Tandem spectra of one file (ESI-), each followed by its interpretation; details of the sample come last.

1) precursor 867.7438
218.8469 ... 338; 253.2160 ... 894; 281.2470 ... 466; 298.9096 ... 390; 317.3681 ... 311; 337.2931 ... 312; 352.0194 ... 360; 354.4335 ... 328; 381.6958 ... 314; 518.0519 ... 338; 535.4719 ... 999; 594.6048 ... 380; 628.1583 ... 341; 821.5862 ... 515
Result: Likely formula C56H100O6 ([M-H]-, ion C56H99O6-). Much of the strong signal is not assigned to this ion. tR 420 s. Collision energy 35.

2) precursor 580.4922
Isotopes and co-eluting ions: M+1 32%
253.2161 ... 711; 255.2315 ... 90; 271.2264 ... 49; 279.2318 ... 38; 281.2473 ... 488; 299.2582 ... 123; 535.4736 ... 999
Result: The ion is C35H66NO5-. A better scan would help confirm this. tR 421 s. Collision energy 35.
Peak assignments: 253.2161 C16H29O2-; 255.2315 C16H31O2-; 271.2264 C16H31O3-; 281.2473 C18H33O2-; 299.2582 C18H35O3-; 535.4736 C34H63O4- (CH3NO lost)

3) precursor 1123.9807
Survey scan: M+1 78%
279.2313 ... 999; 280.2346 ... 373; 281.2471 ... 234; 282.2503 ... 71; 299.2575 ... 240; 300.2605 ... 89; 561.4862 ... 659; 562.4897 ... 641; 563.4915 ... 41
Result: The ion is C72H131O8-. Much of the strong signal is not assigned to this ion. tR 423 s. Collision energy 35.

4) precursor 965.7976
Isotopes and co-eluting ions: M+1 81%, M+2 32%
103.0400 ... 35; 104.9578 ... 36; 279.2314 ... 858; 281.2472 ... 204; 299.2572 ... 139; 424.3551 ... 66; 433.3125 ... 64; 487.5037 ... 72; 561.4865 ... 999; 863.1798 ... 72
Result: Best ion formula, uncertain: C65H105O5-. tR 425 s. Collision energy 35.
Peak assignments: 279.2314 C18H31O2-; 281.2472 C18H33O2-; 299.2572 C18H35O3-; 433.3125 C30H41O2-; 561.4865 C36H65O4-

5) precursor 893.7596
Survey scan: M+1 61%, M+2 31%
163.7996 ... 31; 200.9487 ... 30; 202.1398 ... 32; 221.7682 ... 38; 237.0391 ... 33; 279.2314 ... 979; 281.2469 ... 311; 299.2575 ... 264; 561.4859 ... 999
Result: Best ion formula, uncertain: C58H101O6-. tR 425 s. Collision energy 35.
Peak assignments: 279.2314 C18H31O2-; 281.2469 C18H33O2-; 299.2575 C18H35O3-; 561.4859 C36H65O4-

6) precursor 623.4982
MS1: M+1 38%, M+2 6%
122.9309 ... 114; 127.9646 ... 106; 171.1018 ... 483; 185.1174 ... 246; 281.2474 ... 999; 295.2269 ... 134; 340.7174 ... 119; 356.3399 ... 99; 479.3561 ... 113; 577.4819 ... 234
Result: Ranked ion formulas (unconfirmed): C36H67N2O6- (score 0.30, explains 79%). tR 426 s. Collision energy 35.

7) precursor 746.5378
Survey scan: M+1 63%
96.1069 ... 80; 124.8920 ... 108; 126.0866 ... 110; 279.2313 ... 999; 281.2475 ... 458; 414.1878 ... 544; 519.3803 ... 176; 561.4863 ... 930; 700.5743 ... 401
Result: Ranked ion formulas (unconfirmed): C40H77NO9P- (score 0.18, explains 71%). tR 426 s. Collision energy 35.

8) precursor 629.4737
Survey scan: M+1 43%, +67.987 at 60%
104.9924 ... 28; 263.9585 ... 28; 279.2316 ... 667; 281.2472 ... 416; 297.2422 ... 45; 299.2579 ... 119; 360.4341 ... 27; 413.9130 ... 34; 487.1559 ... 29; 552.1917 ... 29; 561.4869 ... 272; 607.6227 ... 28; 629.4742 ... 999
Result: Best ion formula, uncertain: C37H66NaO6-. Another ion of the same compound would help confirm this. tR 427 s. Collision energy 35.
Peak assignments: 299.2579 C18H35O3-; 629.4742 C37H66NaO6- precursor

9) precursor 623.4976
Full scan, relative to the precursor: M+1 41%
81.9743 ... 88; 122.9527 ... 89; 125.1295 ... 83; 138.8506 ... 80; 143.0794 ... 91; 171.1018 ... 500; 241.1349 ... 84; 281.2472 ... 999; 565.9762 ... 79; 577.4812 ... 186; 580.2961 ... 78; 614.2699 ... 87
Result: Ranked ion formulas (unconfirmed): C36H67N2O6- (score 0.34, explains 51%). tR 428 s. Collision energy 35.

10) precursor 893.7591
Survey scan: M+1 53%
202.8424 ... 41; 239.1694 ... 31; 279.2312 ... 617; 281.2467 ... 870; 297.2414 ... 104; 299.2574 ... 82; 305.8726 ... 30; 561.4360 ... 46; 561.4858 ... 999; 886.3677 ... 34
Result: Best ion formula, uncertain: C58H101O6-. tR 429 s. Collision energy 35.
Peak assignments: 279.2312 C18H31O2-; 281.2467 C18H33O2-; 297.2414 C18H33O3-; 299.2574 C18H35O3-; 561.4858 C36H65O4-

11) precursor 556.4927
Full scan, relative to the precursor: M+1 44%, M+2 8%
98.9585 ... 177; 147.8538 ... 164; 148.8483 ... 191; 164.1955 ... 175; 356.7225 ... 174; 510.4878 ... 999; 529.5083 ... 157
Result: Best ion formula, uncertain: C33H66NO5-. tR 430 s. Collision energy 35.

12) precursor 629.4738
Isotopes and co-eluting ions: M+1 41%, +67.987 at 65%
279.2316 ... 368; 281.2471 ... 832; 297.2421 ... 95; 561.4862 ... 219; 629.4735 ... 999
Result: Best ion formula, uncertain: C37H66NaO6-. Another ion of the same compound would help confirm this. tR 430 s. Collision energy 35.

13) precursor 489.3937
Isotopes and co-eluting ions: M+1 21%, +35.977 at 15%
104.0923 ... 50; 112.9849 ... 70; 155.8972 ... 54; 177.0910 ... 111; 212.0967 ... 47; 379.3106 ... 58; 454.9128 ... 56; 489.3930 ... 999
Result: The ion is C31H53O4-. A better scan would help confirm this. tR 431 s. Collision energy 35.

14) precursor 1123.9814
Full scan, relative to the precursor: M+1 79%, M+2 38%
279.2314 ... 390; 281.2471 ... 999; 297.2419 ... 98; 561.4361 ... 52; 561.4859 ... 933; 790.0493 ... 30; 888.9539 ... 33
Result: Best ion formula, uncertain: C72H131O8-. tR 431 s. Collision energy 35.
Peak assignments: 279.2314 C18H31O2-; 281.2471 C18H33O2-; 297.2419 C18H33O3-

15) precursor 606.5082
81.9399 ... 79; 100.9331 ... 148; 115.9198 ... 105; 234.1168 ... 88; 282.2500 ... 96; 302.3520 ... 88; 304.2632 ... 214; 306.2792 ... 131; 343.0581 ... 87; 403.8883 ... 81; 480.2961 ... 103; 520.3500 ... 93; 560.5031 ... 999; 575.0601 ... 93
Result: Best ion formula, uncertain: C37H68NO5-. tR 431 s. Collision energy 35.
Peak assignments: 304.2632 C20H34NO-; 306.2792 C20H36NO-; 560.5031 C36H66NO3- (CH2O2 lost)

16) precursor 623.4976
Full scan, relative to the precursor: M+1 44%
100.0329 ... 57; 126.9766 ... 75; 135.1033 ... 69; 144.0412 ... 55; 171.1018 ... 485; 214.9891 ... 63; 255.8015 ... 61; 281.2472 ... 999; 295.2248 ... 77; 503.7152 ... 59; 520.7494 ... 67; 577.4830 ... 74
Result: Ranked ion formulas (unconfirmed): C36H67N2O6- (score 0.30, explains 70%). tR 432 s. Collision energy 35.

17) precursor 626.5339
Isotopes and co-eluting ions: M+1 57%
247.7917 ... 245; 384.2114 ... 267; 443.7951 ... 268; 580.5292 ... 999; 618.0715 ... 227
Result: Best ion formula, uncertain: C37H72NO6-. tR 432 s. Collision energy 35.

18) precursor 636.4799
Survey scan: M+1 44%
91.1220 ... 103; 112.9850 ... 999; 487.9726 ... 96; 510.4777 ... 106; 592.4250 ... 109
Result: Best ion formula, uncertain: C35H67NNaO7-. Another ion of the same compound would help confirm this. tR 433 s. Collision energy 35.
Peak assignments: 112.9850 C2H2NaO4-

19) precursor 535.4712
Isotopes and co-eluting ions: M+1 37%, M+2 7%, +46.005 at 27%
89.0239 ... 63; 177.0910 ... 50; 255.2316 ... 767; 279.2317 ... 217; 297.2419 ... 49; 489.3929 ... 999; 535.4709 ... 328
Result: The ion is C34H63O4-. tR 433 s. Collision energy 35.

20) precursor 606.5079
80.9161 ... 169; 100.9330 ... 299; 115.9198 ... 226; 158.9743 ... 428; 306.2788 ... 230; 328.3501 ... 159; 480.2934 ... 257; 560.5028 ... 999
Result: The ion is C37H68NO5-. Much of the strong signal is not assigned to this ion. tR 434 s. Collision energy 35.

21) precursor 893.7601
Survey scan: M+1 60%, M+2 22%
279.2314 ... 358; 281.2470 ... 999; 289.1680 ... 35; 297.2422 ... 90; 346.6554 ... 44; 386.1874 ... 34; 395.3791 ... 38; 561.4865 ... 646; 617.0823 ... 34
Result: Best ion formula, uncertain: C58H101O6-. tR 435 s. Collision energy 35.
Peak assignments: 279.2314 C18H31O2-; 281.2470 C18H33O2-; 297.2422 C18H33O3-; 561.4865 C36H65O4-

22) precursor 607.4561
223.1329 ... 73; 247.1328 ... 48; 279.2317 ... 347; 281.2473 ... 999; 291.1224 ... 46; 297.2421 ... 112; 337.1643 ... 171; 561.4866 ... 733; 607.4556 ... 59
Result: Likely formula C36H64O7 ([M-H]-, ion C36H63O7-). The spectrum may be mixed. tR 437 s. Collision energy 35.
Peak assignments: 223.1329 C13H19O3-; 247.1328 C15H19O3-; 279.2317 C18H31O2-; 281.2473 C18H33O2-; 291.1224 C16H19O5-; 297.2421 C18H33O3-; 337.1643 C18H25O6-; 607.4556 C36H63O7- precursor

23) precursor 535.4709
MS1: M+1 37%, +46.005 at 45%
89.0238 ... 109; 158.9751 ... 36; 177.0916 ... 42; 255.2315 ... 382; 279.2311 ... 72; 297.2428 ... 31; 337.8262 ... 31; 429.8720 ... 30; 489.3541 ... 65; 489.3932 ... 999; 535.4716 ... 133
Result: Best ion formula, uncertain: C34H63O4-. Another ion of the same compound would help confirm this. Much of the strong signal is not assigned to this ion. tR 437 s. Collision energy 35.

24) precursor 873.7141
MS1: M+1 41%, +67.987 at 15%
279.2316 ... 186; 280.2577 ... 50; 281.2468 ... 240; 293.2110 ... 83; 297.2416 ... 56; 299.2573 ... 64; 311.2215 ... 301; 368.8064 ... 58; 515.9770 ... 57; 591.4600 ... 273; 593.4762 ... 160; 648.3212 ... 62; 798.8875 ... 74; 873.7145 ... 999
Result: Best ion formula, uncertain: C54H97O8-. tR 438 s. Collision energy 35.
Peak assignments: 279.2316 C18H31O2-; 281.2468 C18H33O2-; 293.2110 C18H29O3-; 297.2416 C18H33O3-; 299.2573 C18H35O3-; 311.2215 C18H31O4-; 591.4600 C36H63O6-; 593.4762 C36H65O6-; 873.7145 C54H97O8- precursor

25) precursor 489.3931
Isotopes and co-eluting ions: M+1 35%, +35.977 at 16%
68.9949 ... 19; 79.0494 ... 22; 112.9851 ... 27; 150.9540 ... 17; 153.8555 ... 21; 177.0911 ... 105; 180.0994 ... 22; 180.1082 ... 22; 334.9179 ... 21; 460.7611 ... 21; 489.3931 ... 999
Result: Best ion formula, uncertain: C31H53O4-. tR 438 s. Collision energy 35.

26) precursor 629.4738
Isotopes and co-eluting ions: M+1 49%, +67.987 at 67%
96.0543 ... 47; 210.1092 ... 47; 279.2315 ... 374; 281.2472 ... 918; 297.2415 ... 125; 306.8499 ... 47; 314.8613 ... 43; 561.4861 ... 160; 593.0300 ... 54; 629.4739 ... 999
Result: Best ion formula, uncertain: C37H66NaO6-. Another ion of the same compound would help confirm this. tR 438 s. Collision energy 35.

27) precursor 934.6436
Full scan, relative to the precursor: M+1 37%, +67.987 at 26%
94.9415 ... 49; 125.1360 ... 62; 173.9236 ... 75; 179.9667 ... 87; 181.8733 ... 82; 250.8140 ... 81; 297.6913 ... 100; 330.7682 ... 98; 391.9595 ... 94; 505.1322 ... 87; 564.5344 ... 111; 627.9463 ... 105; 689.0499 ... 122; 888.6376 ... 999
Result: Best ion formula, uncertain: C53H93NO10P-. A better scan would help confirm this. tR 439 s. Collision energy 35.
Peak assignments: 564.5344 C36H70NO3-; 888.6376 C52H91NO8P- (CH2O2 lost)

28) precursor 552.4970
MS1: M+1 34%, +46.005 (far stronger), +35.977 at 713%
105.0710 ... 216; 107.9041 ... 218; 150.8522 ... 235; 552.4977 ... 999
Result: The ion is C34H66NO4-. Another ion of the same compound would help confirm this. tR 440 s. Collision energy 35.

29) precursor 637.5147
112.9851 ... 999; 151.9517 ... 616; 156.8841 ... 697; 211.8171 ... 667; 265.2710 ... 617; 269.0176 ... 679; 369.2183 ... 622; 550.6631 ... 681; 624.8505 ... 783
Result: Likely inorganic or metal-containing ion. tR 441 s. Collision energy 35.

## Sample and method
Sample origin: Homo sapiens
MS platform: Obitrap ID-X Tribrid
Time: 872 days post-mortem
Decomposition stage: Skeletonised
Clinical group: deceased body donor
Material: tibial bone
Method: HILIC, negative ESI, metabolomics
Title: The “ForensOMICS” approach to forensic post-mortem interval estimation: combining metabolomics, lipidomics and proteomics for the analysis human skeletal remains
